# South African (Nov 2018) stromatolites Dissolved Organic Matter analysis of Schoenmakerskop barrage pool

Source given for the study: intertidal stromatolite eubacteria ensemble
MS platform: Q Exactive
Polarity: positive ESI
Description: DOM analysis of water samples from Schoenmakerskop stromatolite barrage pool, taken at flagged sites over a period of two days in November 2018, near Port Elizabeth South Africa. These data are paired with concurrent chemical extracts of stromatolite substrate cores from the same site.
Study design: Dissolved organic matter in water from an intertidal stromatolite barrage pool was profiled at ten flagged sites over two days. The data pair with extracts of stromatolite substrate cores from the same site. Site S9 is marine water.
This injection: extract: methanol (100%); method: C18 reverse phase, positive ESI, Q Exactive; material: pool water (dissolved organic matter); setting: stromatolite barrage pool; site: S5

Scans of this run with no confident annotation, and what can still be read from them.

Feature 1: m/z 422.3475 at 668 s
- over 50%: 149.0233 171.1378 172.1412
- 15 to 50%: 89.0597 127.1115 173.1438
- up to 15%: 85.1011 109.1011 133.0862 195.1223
Ion formula probably C22H48NO6+. This scan alone may not settle the call.

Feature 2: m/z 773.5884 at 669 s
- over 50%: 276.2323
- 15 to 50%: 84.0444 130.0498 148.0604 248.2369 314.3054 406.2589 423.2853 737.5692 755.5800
Low-mass fragments fit 148.0604 C5H10NO4+, 130.0498 C5H8NO3+, 84.0444 C4H6NO+.

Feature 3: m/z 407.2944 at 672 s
- over 50%: 375.2896 407.2923 [C28H39O2+ precursor]
- 15 to 50%: 81.0700 [C6H9+] 93.0699 [C7H9+] 95.0857 [C7H11+] 107.0855 [C8H11+] 109.1009 [C8H13+] 133.1008 173.0958 [C12H13O+] 265.1587 [C19H21O+]
Ion formula probably C28H39O2+.
